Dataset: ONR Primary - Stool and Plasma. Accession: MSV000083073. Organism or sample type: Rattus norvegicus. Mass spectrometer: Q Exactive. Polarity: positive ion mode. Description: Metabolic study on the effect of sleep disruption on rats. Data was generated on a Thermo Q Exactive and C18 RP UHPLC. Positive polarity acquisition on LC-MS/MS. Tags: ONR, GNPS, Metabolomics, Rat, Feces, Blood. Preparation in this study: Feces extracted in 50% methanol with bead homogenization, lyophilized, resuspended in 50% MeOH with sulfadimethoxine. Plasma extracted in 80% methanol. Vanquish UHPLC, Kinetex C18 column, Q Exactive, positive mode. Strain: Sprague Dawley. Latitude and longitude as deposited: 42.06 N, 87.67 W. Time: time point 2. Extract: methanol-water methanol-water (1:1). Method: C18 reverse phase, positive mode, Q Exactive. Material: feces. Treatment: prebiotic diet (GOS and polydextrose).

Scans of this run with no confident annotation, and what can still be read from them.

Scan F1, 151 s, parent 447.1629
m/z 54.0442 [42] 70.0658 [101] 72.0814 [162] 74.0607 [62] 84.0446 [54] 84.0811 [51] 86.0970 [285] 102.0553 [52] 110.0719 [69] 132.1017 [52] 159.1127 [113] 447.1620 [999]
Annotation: Fragments with one fitting formula: 159.1127 C7H15N2O2+, 132.1017 C6H14NO2+, 102.0553 C4H8NO2+, 86.0970 C5H12N+, 84.0811 C5H10N+, 84.0446 C4H6NO+, 72.0814 C4H10N+.

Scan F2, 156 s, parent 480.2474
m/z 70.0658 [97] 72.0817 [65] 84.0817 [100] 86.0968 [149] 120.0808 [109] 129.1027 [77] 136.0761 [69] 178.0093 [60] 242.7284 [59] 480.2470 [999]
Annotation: Ion C25H35N3NaO5+, likely [M+Na]+ of C25H35N3O5; structure open. Class: Phenols. This ion alone may not settle the call. (p = 0.88).
Peaks: 480.2470: precursor; 136.0761: C8H10NO+; 129.1027: C6H13N2O+; 120.0808: C8H10N+; 86.0968: C5H12N+; 84.0817: C5H10N+; 72.0817: C4H10N+; 70.0658: C4H8N+

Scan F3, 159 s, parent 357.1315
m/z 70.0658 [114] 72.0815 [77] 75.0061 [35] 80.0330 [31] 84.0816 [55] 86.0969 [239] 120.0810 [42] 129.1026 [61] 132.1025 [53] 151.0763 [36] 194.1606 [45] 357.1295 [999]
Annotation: Fragments with one fitting formula: 132.1025 C6H14NO2+, 129.1026 C6H13N2O+, 120.0810 C8H10N+, 86.0969 C5H12N+, 72.0815 C4H10N+, 70.0658 C4H8N+.
